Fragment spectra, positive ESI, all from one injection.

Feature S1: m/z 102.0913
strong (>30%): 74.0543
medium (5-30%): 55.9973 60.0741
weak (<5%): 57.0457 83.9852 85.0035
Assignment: Ion formula probably C5H12NO+. A better scan would help confirm this. Much of the strong signal is not assigned to this ion. Observed at 25.1 min. Energy setting: 35.

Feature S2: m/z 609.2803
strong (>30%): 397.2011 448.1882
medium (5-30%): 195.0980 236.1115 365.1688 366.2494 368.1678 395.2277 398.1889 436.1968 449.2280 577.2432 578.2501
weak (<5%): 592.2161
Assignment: [M+H]+ of C33H40N2O9; best candidate, uncertain: Reserpine, COC(=O)C1C2CC3c4[nH]c5cc(OC)ccc5c4CCN3CC2CC(OC(=O)c2cc(OC)c(OC)c(OC)c2)C1OC. Observed at 25.1 min. Energy setting: 35.
Peak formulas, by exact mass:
- 436.1968 C22H30NO8+
- 398.1889 C30H24N+
- 397.2011 C24H29O5+
- 365.1688 C18H25N2O6+
- 236.1115 C9H18NO6+
- 195.0980 C6H15N2O5+
Ranked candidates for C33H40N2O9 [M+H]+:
- Reserpine, COC(=O)C1C2CC3c4[nH]c5cc(OC)ccc5c4CCN3CC2CC(OC(=O)c2cc(OC)c(OC)c(OC)c2)C1OC 62%
- other 38%

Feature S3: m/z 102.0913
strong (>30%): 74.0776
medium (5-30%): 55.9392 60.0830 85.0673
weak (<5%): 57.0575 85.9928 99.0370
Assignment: Ion formula probably C5H12NO+. A better scan would help confirm this. Much of the strong signal is not assigned to this ion. Observed at 25.1 min. Energy setting: 35.

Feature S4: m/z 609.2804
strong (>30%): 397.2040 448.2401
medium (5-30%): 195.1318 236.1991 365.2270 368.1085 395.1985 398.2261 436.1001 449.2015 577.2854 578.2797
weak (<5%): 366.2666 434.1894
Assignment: [M+H]+ of C33H40N2O9; best candidate, uncertain: Reserpine, COC(=O)C1C2CC3c4[nH]c5cc(OC)ccc5c4CCN3CC2CC(OC(=O)c2cc(OC)c(OC)c(OC)c2)C1OC. A better scan would help confirm this. Observed at 25.2 min. Energy setting: 35.
Peak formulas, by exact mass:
- 436.1001 C23H18NO8+
- 236.1991 C15H26NO+
Ranked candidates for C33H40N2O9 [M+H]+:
- Reserpine, COC(=O)C1C2CC3c4[nH]c5cc(OC)ccc5c4CCN3CC2CC(OC(=O)c2cc(OC)c(OC)c(OC)c2)C1OC 51%
- Methoserpidine, COC(=O)C1C2CC3c4[nH]c5ccc(OC)cc5c4CCN3CC2CC(OC(=O)c2cc(OC)c(OC)c(OC)c2)C1OC 13%
- other 36%

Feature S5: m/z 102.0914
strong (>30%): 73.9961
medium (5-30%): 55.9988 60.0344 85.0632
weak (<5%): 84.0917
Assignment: Ion formula probably C5H12NO+. A better scan would help confirm this. Much of the strong signal is not assigned to this ion. Observed at 25.2 min. Energy setting: 35.

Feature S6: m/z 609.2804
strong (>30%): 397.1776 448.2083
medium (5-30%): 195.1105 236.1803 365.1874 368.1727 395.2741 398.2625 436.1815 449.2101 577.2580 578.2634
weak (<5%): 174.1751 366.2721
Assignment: [M+H]+ of C33H40N2O9; best candidate, uncertain: Reserpine, COC(=O)C1C2CC3c4[nH]c5cc(OC)ccc5c4CCN3CC2CC(OC(=O)c2cc(OC)c(OC)c(OC)c2)C1OC. A better scan would help confirm this. Observed at 25.2 min. Energy setting: 35.
Peak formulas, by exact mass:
- 577.2580 C32H37N2O8+ (CH4O lost)
- 395.2741 C30H35+
Ranked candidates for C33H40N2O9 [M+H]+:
- Reserpine, COC(=O)C1C2CC3c4[nH]c5cc(OC)ccc5c4CCN3CC2CC(OC(=O)c2cc(OC)c(OC)c(OC)c2)C1OC 52%
- Methoserpidine, COC(=O)C1C2CC3c4[nH]c5ccc(OC)cc5c4CCN3CC2CC(OC(=O)c2cc(OC)c(OC)c(OC)c2)C1OC 16%
- other 32%

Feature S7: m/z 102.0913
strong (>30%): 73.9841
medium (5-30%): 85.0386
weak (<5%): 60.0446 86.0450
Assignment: Ion formula probably C5H12NO+. A better scan would help confirm this. Much of the strong signal is not assigned to this ion. Observed at 25.2 min. Energy setting: 35.

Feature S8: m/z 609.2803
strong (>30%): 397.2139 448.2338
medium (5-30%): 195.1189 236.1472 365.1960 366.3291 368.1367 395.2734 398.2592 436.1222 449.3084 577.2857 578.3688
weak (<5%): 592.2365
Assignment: [M+H]+ of C33H40N2O9; best candidate, uncertain: Reserpine, COC(=O)C1C2CC3c4[nH]c5cc(OC)ccc5c4CCN3CC2CC(OC(=O)c2cc(OC)c(OC)c(OC)c2)C1OC. Observed at 25.2 min. Energy setting: 35.
Peak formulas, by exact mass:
- 449.3084 C30H41O3+
- 448.2338 C24H34NO7+
- 395.2734 C30H35+
- 365.1960 C20H29O6+
- 236.1472 C10H22NO5+
Ranked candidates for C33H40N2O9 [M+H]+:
- Reserpine, COC(=O)C1C2CC3c4[nH]c5cc(OC)ccc5c4CCN3CC2CC(OC(=O)c2cc(OC)c(OC)c(OC)c2)C1OC 56%
- Methoserpidine, COC(=O)C1C2CC3c4[nH]c5ccc(OC)cc5c4CCN3CC2CC(OC(=O)c2cc(OC)c(OC)c(OC)c2)C1OC 6%
- other 38%

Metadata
Source given for the study: Cucurbita maxima
Acquired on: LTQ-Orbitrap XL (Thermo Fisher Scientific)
This injection: treatment: raw; tissue: fruit; isolate: KDRI2022_SE67_CM0001
Data set: LC-MS analysis of boiled squash
